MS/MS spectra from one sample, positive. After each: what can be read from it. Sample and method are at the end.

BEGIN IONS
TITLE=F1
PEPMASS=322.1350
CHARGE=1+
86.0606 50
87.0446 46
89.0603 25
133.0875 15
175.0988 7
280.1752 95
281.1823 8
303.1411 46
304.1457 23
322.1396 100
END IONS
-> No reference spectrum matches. No confident formula. Low-mass fragments fit 89.0603 C4H9O2+, 87.0446 C4H7O2+, 86.0606 C4H8NO+. Possible markers: 89.0603 (polyethylene glycol unit). tR 94 s.

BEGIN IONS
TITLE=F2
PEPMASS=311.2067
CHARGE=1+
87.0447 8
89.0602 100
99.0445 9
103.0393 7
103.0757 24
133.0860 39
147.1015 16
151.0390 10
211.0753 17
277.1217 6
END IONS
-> Ion formula probably C14H31O7+. Estimated probability 0.66. tR 132 s.
Fragment ions: 87.0447 C4H7O2+; 89.0602 C4H9O2+; 99.0445 C5H7O2+; 103.0393 C4H7O3+; 103.0757 C5H11O2+; 147.1015 C7H15O3+ loss of C7H16O4

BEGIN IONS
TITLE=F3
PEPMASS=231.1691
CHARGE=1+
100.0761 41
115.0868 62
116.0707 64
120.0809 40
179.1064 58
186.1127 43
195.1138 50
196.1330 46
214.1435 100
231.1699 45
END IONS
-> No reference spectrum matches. No confident formula. Neutral losses: NH3 to 214.1435, H2O + NH3 to 196.1330, C2H7N to 186.1127. Low-mass fragments fit 116.0707 C5H10NO2+, 115.0868 C5H11N2O+, 100.0761 C5H10NO+. tR 96 s.

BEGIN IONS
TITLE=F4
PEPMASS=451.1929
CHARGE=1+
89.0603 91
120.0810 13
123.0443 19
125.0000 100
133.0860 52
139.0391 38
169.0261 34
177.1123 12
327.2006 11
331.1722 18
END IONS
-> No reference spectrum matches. No confident formula. Low-mass fragments fit 123.0443 C7H7O2+, 120.0810 C8H10N+, 89.0603 C4H9O2+. Possible markers: 89.0603 (polyethylene glycol unit). tR 99 s.

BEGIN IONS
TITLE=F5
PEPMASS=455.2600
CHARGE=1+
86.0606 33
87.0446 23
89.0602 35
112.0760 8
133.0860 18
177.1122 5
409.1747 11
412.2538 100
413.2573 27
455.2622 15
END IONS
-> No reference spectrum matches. Ranked ion formulas (unconfirmed): C19H39N2O10+ (score 0.23, explains 73%). Low-mass fragments fit 112.0760 C6H10NO+, 89.0602 C4H9O2+, 87.0446 C4H7O2+, 86.0606 C4H8NO+. Possible markers: 89.0602 (polyethylene glycol unit). tR 121 s.

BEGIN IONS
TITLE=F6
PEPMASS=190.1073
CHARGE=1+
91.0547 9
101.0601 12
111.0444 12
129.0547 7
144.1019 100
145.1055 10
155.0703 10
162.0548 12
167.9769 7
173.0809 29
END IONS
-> Ion formula C8H16NO4+; adduct and structure open. A better scan would help confirm this. Estimated probability 0.98. tR 91 s.
Fragment ions: 91.0547 C7H7+ loss of CH9NO4; 101.0601 C5H9O2+ loss of C3H7NO2; 111.0444 C6H7O2+ loss of C2H9NO2; 129.0547 C6H9O3+ loss of C2H7NO; 155.0703 C8H11O3+ loss of H2O + NH3; 173.0809 C8H13O4+ loss of NH3

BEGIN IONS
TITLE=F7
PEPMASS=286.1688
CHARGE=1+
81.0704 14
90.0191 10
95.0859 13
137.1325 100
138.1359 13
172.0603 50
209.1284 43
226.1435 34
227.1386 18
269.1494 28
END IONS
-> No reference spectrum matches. No confident formula. Low-mass fragments fit 137.1325 C10H17+, 95.0859 C7H11+, 81.0704 C6H9+. tR 129 s.

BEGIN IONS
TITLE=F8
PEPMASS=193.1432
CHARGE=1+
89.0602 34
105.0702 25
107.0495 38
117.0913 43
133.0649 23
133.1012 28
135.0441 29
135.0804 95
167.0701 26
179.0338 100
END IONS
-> C9H21O4+; most likely C9H20O4 as [M+H]+. No structure assigned. Much of the strong signal is not assigned to this ion. tR 110 s.

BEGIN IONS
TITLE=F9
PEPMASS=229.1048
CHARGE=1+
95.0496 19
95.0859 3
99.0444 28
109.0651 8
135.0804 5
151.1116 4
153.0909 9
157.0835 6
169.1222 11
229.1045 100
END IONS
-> Ion formula probably C9H18NaO5+. The call may need more than this one scan. Estimated probability 0.68. tR 117 s.
Fragment ions: 95.0496 C6H7O+ loss of C3H11NaO4; 95.0859 C7H11+ loss of C2H7NaO5; 99.0444 C5H7O2+ loss of C4H11NaO3; 109.0651 C7H9O+ loss of C2H9NaO4; 135.0804 C9H11O+ loss of H7NaO4; 153.0909 C9H13O2+ loss of H5NaO3; 157.0835 C6H14NaO3+ loss of C3H4O2; 229.1045 precursor

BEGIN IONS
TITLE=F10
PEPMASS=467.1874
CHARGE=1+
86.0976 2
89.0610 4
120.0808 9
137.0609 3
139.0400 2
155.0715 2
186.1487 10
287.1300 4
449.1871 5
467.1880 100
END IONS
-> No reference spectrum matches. No confident formula. Low-mass fragments fit 139.0400 C7H7O3+, 120.0808 C8H10N+. Possible markers: 120.0808 (phenylalanine immonium). tR 96 s.

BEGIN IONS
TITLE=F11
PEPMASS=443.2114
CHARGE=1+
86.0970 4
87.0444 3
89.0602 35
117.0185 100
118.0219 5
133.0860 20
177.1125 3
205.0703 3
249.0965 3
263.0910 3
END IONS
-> Tentatively bis[2-[2-[2-(2-hydroxyethoxy)ethoxy]ethoxy]ethyl], O=C(OCCOCCOCCOCCO)C(=O)OCCOCCOCCOCCO or a related isomer (C18H34O12, [M+H]+). Estimated probability 0.51. tR 113 s.
Chance of each structure for C18H34O12 [M+H]+: 0.40 bis[2-[2-[2-(2-hydroxyethoxy)ethoxy]ethoxy]ethyl], O=C(OCCOCCOCCOCCO)C(=O)OCCOCCOCCOCCO; 0.60 other
Fragment ions: 89.0602 C4H9O2+; 117.0185 C4H5O4+

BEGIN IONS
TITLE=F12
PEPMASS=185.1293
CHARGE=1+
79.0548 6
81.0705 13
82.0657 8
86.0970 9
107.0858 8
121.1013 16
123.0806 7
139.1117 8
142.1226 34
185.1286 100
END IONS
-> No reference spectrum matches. No confident formula. Low-mass fragments fit 123.0806 C8H11O+, 121.1013 C9H13+, 107.0858 C8H11+, 86.0970 C5H12N+, 82.0657 C5H8N+, 81.0705 C6H9+, 79.0548 C6H7+. Possible markers: 86.0970 (leucine or isoleucine immonium). tR 136 s.

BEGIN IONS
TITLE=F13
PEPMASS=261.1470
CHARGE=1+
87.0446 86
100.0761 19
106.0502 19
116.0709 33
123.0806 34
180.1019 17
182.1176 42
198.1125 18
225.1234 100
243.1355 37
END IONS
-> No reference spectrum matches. No confident formula. Low-mass fragments fit 123.0806 C8H11O+, 100.0761 C5H10NO+, 87.0446 C4H7O2+. tR 102 s.

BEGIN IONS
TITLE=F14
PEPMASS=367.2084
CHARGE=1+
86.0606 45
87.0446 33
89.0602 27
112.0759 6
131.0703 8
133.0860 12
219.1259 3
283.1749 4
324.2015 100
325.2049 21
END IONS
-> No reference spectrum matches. No confident formula. Low-mass fragments fit 112.0759 C6H10NO+, 89.0602 C4H9O2+, 87.0446 C4H7O2+, 86.0606 C4H8NO+. Possible markers: 89.0602 (polyethylene glycol unit). tR 101 s.

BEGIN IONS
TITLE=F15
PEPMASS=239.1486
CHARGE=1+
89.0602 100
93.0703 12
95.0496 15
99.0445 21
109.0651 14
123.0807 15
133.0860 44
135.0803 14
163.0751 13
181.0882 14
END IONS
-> Ion formula probably C10H23O6+. Estimated probability 0.58. tR 96 s.
Chance of each structure for C10H22O6 [M+H]+: 0.43 pentaethylene glycol, OCCOCCOCCOCCOCCO; 0.57 other
Fragment ions: 89.0602 C4H9O2+ loss of C6H14O4; 93.0703 C7H9+ loss of C3H14O6; 95.0496 C6H7O+ loss of C4H16O5; 99.0445 C5H7O2+ loss of C5H16O4; 109.0651 C7H9O+ loss of C3H14O5; 123.0807 C8H11O+ loss of C2H12O5; 135.0803 C9H11O+ loss of CH12O5

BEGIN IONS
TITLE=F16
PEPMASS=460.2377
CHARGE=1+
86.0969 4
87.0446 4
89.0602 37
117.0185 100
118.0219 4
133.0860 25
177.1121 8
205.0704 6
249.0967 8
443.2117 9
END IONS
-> [M+NH4]+ of C18H34O12; best candidate, uncertain: bis[2-[2-[2-(2-hydroxyethoxy)ethoxy]ethoxy]ethyl], O=C(OCCOCCOCCOCCO)C(=O)OCCOCCOCCOCCO. Class: Carboxylic acids and derivatives. Estimated probability 0.52. tR 113 s.
Chance of each structure for C18H34O12 [M+NH4]+: 0.52 bis[2-[2-[2-(2-hydroxyethoxy)ethoxy]ethoxy]ethyl], O=C(OCCOCCOCCOCCO)C(=O)OCCOCCOCCOCCO; 0.03 O=C(O)C(=O)OCCOCCOCCOCCOCCOCCOCCOCCO (in silico); 0.45 other
Fragment ions: 89.0602 C4H9O2+; 117.0185 C4H5O4+; 205.0704 C8H13O6+; 249.0967 C10H17O7+; 443.2117 C18H35O12+ loss of NH3

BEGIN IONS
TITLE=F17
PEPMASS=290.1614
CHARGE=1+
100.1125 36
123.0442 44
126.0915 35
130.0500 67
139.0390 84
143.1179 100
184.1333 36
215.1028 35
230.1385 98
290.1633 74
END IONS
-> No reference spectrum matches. No confident formula. Low-mass fragments fit 130.0500 C5H8NO3+, 126.0915 C7H12NO+, 100.1125 C6H14N+. tR 120 s.

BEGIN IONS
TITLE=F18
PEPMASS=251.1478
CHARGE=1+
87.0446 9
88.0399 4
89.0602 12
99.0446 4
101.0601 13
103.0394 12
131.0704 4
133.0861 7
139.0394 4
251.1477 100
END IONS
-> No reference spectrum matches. No confident formula. Low-mass fragments fit 103.0394 C4H7O3+, 101.0601 C5H9O2+, 89.0602 C4H9O2+, 88.0399 C3H6NO2+, 87.0446 C4H7O2+. Possible markers: 89.0602 (polyethylene glycol unit). tR 90 s.

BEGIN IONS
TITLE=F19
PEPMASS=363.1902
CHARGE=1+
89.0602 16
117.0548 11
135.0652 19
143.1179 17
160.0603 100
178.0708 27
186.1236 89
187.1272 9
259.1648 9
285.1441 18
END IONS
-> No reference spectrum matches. No confident formula. Neutral losses: C6H6 to 285.1441. Low-mass fragments fit 117.0548 C5H9O3+, 89.0602 C4H9O2+. Possible markers: 89.0602 (polyethylene glycol unit). tR 134 s.

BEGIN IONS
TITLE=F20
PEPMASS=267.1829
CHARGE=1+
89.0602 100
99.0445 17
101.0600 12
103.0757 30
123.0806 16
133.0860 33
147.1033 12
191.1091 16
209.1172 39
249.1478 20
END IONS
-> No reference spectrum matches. No confident formula. Low-mass fragments fit 103.0757 C5H11O2+, 89.0602 C4H9O2+. Possible markers: 89.0602 (polyethylene glycol unit). tR 119 s.

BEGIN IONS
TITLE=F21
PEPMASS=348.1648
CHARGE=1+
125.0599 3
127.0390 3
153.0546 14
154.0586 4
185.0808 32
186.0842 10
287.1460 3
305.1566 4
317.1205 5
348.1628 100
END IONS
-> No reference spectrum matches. No confident formula. Low-mass fragments fit 125.0599 C7H9O2+. tR 106 s.

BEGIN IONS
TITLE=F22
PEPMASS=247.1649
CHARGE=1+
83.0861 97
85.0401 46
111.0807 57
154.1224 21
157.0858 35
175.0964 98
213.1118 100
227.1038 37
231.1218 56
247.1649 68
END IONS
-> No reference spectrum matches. Ranked ion formulas (unconfirmed): C11H23N2O4+ (score 0.26, explains 64%). Low-mass fragments fit 111.0807 C7H11O+, 85.0401 C3H5N2O+, 83.0861 C6H11+. tR 136 s.

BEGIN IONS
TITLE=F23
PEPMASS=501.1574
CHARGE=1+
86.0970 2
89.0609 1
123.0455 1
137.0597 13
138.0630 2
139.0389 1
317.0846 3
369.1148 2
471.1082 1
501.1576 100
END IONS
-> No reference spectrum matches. No confident formula. Neutral losses: C5H8O4 to 369.1148. Low-mass fragments fit 86.0970 C5H12N+. tR 106 s.

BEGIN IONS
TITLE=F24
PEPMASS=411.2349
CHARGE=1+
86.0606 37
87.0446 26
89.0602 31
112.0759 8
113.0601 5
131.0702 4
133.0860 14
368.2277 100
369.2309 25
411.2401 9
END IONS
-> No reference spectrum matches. No confident formula. Low-mass fragments fit 112.0759 C6H10NO+, 89.0602 C4H9O2+, 87.0446 C4H7O2+, 86.0606 C4H8NO+. Possible markers: 89.0602 (polyethylene glycol unit). tR 114 s.

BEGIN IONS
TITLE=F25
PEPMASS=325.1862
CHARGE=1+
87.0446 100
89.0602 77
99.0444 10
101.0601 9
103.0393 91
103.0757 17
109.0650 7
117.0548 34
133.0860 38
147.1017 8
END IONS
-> Ion formula probably C14H29O8+. Another ion of the same compound would help confirm this. Estimated probability 0.61. tR 134 s.
Fragment ions: 87.0446 C4H7O2+; 89.0602 C4H9O2+; 99.0444 C5H7O2+; 101.0601 C5H9O2+; 103.0393 C4H7O3+; 103.0757 C5H11O2+; 109.0650 C7H9O+; 117.0548 C5H9O3+; 147.1017 C7H15O3+ loss of C7H14O5

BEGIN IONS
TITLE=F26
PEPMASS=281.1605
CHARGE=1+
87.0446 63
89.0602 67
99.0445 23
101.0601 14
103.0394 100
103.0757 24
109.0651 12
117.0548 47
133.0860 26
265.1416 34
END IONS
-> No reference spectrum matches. Ranked ion formulas (unconfirmed): C13H21N4O3+ (score 0.50, explains 94%); C12H25O7+ (score 0.12, explains 81%). The first would be C13H20N4O3 as [M+H]+. Assuming C13H21N4O3+: fragments: 117.0548 C5H9O3+, 109.0651 C7H9O+, 103.0757 C5H11O2+, 103.0394 C4H7O3+, 101.0601 C5H9O2+, 99.0445 C5H7O2+, 87.0446 C4H7O2+. tR 124 s.

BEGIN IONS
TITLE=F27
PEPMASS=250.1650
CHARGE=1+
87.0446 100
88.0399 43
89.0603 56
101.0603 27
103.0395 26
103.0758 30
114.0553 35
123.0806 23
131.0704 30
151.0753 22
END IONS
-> Ion formula probably C11H24NO5+. Estimated probability 0.58. tR 102 s.
Fragment ions: 87.0446 C4H7O2+ loss of C7H17NO3; 88.0399 C3H6NO2+ loss of C8H18O3; 89.0603 C4H9O2+ loss of C7H15NO3; 101.0603 C5H9O2+ loss of C6H15NO3; 103.0395 C4H7O3+ loss of C7H17NO2; 103.0758 C5H11O2+ loss of C6H13NO3; 114.0553 C5H8NO2+ loss of C6H16O3; 123.0806 C8H11O+ loss of C3H13NO4; 151.0753 C9H11O2+ loss of C2H13NO3

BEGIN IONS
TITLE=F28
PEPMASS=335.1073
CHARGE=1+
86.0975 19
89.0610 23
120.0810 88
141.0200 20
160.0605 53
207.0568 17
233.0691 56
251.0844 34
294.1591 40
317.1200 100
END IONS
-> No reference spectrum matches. No confident formula. Low-mass fragments fit 120.0810 C8H10N+. Possible markers: 120.0810 (phenylalanine immonium). tR 90 s.

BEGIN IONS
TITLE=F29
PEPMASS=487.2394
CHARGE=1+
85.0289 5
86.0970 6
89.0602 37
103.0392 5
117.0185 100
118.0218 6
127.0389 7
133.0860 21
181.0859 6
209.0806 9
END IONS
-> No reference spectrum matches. Ranked ion formulas (unconfirmed): C21H35N4O9+ (score 0.13, explains 92%). Low-mass fragments fit 89.0602 C4H9O2+, 86.0970 C5H12N+. Possible markers: 89.0602 (polyethylene glycol unit). tR 121 s.

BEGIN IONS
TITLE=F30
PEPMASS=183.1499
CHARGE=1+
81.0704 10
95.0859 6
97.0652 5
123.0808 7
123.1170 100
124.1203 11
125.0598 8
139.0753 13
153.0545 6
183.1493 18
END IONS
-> C10H19N2O+; most likely C10H18N2O as [M+H]+. No structure assigned. Estimated probability 0.78. tR 119 s.
Fragment ions: 81.0704 C6H9+ loss of C4H10N2O; 95.0859 C7H11+ loss of C3H8N2O; 97.0652 C6H9O+ loss of C4H10N2; 123.0808 C8H11O+ loss of C2H8N2; 123.1170 C9H15+ loss of CH4N2O; 183.1493 precursor

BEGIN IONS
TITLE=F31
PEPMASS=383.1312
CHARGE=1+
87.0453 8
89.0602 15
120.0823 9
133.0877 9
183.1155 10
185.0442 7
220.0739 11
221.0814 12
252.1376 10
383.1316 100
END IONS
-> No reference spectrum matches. No confident formula. Low-mass fragments fit 89.0602 C4H9O2+. Possible markers: 89.0602 (polyethylene glycol unit). tR 91 s.

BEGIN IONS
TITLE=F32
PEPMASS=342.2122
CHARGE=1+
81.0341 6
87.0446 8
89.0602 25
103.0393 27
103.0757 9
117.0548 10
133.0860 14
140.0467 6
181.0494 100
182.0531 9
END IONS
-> C14H32NO8+; most likely C14H28O8 as [M+NH4]+. No structure assigned. Estimated probability 0.89. tR 137 s.
Chance of each structure for C14H28O8 [M+NH4]+: 0.15 formylmethyl hexaethylene glycol, O=CCOCCOCCOCCOCCOCCOCCO; 0.85 other
Fragment ions: 81.0341 C5H5O+; 87.0446 C4H7O2+; 89.0602 C4H9O2+; 103.0393 C4H7O3+; 103.0757 C5H11O2+; 117.0548 C5H9O3+; 181.0494 C9H9O4+ loss of C5H23NO4

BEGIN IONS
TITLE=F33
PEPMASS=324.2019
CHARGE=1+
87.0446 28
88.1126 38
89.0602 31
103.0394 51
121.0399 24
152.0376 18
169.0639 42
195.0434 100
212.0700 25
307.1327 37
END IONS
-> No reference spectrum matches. No confident formula. Low-mass fragments fit 103.0394 C4H7O3+, 89.0602 C4H9O2+, 88.1126 C5H14N+, 87.0446 C4H7O2+. Possible markers: 89.0602 (polyethylene glycol unit). tR 118 s.

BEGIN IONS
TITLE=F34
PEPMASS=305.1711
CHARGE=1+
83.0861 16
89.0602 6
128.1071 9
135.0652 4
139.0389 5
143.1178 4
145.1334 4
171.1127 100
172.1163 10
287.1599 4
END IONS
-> Ion formula probably C13H25N2O6+. Estimated probability 0.65. tR 133 s.
Fragment ions: 83.0861 C6H11+; 89.0602 C4H9O2+; 128.1071 C7H14NO+ loss of C6H11NO5; 139.0389 C7H7O3+ loss of C6H18N2O3; 143.1178 C7H15N2O+ loss of C6H10O5; 171.1127 C8H15N2O2+ loss of C5H10O4

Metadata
Listed for the study as a whole: Homo sapiens, environmental samples
Mass spectrometer: Orbitrap (Q-Exactive)
Preparation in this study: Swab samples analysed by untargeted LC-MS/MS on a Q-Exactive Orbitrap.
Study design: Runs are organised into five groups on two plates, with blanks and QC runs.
This injection: material: swab
